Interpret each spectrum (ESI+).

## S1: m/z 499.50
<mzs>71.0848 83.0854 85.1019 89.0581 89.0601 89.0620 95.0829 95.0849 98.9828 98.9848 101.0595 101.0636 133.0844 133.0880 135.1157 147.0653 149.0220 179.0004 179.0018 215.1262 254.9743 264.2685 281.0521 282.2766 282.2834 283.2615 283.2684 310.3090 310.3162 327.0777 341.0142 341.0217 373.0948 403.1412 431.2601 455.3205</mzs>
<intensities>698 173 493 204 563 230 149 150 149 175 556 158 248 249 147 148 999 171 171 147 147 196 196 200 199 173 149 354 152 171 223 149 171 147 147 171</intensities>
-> Fragments with one fitting formula: 147.0653 C6H11O4+, 101.0595 C5H9O2+, 89.0601 C4H9O2+, 83.0854 C6H11+. Possible markers: 89.0601 (polyethylene glycol unit). No formula scored well. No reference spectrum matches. RT 13.1 min.

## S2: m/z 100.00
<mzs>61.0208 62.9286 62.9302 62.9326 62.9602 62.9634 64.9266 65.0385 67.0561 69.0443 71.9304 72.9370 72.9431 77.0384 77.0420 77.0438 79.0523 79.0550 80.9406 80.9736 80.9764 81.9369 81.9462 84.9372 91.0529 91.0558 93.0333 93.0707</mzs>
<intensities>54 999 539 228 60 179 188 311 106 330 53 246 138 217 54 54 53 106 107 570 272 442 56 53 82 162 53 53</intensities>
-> No formula scored well. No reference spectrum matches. RT 13.1 min.

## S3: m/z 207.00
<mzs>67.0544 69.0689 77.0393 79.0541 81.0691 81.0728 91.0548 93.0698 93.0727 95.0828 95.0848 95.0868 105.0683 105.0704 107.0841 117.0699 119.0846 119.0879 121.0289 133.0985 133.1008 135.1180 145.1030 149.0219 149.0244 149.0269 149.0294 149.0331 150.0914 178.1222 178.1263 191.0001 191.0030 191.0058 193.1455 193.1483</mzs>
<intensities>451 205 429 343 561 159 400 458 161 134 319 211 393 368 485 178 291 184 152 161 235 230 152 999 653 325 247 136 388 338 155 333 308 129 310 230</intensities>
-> No formula scored well. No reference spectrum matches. RT 13.1 min.

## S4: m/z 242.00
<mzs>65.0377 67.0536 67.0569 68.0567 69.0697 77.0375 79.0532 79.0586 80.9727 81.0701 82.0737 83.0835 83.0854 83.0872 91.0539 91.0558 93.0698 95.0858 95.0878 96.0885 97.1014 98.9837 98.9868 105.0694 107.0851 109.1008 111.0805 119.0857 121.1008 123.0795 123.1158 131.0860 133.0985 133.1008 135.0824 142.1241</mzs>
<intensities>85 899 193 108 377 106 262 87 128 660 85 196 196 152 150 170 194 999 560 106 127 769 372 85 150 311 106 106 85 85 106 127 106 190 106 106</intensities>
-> No formula scored well. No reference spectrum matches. RT 13.1 min.

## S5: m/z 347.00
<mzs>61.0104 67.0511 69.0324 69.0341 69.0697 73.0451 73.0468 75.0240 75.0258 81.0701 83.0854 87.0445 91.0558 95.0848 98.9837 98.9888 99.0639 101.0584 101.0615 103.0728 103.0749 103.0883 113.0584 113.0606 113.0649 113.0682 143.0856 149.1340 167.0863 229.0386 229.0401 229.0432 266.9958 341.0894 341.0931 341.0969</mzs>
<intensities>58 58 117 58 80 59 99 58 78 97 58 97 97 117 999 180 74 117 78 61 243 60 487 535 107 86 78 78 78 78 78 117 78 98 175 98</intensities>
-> Fragments with one fitting formula: 143.0856 C11H11+, 87.0445 C4H7O2+, 83.0854 C6H11+, 81.0701 C6H9+, 69.0697 C5H9+. No formula scored well. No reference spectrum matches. RT 13.1 min.

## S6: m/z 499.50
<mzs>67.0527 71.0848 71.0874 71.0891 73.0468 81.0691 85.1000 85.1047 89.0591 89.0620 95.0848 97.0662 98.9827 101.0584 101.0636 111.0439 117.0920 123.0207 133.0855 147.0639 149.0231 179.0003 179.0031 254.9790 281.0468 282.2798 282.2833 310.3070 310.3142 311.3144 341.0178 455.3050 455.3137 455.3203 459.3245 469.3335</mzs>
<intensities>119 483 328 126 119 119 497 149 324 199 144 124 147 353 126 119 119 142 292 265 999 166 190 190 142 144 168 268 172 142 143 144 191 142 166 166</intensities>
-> Fragments with one fitting formula: 149.0231 C8H5O3+, 111.0439 C6H7O2+. Possible markers: 149.0231 (phthalate). No formula scored well. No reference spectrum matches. RT 13.1 min.

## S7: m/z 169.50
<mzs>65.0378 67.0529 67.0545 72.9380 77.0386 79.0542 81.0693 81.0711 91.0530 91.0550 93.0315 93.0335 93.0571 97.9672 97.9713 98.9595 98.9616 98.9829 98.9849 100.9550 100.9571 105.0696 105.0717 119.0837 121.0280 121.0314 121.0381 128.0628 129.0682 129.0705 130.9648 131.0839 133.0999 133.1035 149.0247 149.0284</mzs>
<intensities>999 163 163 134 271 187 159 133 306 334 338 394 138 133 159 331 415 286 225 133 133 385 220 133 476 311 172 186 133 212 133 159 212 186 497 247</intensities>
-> No formula scored well. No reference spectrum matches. RT 13.1 min.

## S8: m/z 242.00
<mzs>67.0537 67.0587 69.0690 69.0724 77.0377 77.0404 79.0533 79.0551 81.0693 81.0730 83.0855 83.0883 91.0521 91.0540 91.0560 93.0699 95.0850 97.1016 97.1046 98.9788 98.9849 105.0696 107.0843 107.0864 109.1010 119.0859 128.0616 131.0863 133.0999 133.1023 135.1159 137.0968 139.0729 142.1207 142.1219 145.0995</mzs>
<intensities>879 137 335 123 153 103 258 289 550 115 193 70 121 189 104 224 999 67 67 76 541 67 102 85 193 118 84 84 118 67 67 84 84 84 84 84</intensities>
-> No formula scored well. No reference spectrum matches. RT 13.1 min.

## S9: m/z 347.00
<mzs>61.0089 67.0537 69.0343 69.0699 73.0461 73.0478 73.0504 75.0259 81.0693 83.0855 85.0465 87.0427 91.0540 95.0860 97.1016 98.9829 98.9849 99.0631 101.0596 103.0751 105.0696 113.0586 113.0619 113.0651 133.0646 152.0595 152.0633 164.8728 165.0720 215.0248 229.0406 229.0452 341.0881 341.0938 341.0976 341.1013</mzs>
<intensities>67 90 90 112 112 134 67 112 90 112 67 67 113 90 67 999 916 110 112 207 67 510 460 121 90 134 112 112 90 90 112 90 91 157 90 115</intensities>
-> Fragments with one fitting formula: 133.0646 C9H9O+, 105.0696 C8H9+, 103.0751 C5H11O2+, 101.0596 C5H9O2+, 97.1016 C7H13+, 95.0860 C7H11+, 91.0540 C7H7+, 83.0855 C6H11+, 69.0699 C5H9+. No formula scored well. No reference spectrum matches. RT 13.1 min.

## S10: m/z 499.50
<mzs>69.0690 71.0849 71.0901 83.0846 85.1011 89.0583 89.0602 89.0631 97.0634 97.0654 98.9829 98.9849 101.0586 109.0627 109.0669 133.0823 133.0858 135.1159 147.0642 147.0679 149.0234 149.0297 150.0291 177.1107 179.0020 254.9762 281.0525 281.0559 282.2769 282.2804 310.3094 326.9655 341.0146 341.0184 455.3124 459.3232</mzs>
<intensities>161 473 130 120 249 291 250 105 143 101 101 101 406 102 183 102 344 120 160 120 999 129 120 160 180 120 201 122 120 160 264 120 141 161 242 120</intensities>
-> Fragments with one fitting formula: 133.0858 C6H13O3+, 89.0602 C4H9O2+, 85.1011 C6H13+. Possible markers: 133.0858 (polyethylene glycol unit), 89.0602 (polyethylene glycol unit). No formula scored well. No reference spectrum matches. RT 13.1 min.

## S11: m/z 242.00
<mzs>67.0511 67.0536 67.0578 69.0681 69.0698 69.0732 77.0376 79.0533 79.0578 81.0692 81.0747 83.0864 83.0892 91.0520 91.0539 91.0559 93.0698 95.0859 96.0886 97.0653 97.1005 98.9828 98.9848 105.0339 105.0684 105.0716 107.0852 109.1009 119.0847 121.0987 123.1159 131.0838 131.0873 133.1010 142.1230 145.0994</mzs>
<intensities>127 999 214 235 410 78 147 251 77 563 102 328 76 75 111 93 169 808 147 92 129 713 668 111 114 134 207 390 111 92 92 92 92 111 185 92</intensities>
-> No formula scored well. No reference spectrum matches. RT 13.1 min.

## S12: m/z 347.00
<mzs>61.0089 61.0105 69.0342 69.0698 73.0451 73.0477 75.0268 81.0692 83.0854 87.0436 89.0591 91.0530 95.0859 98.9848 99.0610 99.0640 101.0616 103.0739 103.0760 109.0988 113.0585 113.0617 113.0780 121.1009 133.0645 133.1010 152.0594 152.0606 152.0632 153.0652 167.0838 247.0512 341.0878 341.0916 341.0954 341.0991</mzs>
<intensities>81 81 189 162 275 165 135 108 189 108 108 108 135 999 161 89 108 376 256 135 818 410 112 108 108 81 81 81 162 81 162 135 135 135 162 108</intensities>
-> Fragments with one fitting formula: 133.1010 C10H13+, 133.0645 C9H9O+, 121.1009 C9H13+, 95.0859 C7H11+, 83.0854 C6H11+, 69.0698 C5H9+. No formula scored well. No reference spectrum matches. RT 13.2 min.

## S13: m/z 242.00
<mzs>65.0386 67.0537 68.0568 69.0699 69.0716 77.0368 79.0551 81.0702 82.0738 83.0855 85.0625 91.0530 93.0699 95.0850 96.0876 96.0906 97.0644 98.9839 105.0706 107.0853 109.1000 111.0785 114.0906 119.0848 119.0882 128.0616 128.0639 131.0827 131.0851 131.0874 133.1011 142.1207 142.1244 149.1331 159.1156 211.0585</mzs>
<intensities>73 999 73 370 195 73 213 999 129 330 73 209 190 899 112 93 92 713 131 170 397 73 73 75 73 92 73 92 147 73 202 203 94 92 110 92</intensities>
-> No formula scored well. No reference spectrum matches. RT 13.2 min.

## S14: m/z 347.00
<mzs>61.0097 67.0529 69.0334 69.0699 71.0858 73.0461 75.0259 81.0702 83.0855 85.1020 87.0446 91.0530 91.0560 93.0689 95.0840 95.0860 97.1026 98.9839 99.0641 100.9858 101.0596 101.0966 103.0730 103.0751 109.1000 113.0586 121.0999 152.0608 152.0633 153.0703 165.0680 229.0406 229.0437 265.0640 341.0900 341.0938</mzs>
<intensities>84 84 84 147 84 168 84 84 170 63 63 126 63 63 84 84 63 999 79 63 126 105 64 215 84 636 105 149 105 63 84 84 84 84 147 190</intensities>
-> Fragments with one fitting formula: 103.0751 C5H11O2+, 101.0966 C6H13O+, 101.0596 C5H9O2+, 95.0860 C7H11+, 83.0855 C6H11+, 81.0702 C6H9+, 71.0858 C5H11+, 69.0699 C5H9+, 69.0334 C4H5O+. No formula scored well. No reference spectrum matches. RT 13.2 min.

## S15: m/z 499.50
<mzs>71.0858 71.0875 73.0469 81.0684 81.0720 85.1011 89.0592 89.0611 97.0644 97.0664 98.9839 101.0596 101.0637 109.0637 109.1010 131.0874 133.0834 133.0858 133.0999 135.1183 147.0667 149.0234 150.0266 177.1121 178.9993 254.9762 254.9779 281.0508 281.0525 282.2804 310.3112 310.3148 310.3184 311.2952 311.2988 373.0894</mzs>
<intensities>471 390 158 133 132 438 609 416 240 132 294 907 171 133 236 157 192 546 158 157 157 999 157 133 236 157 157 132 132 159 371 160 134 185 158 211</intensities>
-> Fragments with one fitting formula: 147.0667 C7H7N4+, 133.0858 C6H13O3+, 109.1010 C8H13+, 101.0596 C5H9O2+, 85.1011 C6H13+, 71.0858 C5H11+. Possible markers: 133.0858 (polyethylene glycol unit). No formula scored well. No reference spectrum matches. RT 13.2 min.

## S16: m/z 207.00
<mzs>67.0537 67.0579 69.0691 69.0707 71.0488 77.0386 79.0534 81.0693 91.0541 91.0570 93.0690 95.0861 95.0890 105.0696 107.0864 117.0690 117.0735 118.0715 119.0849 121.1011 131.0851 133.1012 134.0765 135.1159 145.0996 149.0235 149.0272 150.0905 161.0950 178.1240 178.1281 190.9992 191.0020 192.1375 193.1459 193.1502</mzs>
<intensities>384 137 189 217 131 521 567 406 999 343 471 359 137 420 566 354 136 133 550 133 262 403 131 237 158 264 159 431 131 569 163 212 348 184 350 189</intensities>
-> No formula scored well. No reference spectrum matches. RT 13.2 min.

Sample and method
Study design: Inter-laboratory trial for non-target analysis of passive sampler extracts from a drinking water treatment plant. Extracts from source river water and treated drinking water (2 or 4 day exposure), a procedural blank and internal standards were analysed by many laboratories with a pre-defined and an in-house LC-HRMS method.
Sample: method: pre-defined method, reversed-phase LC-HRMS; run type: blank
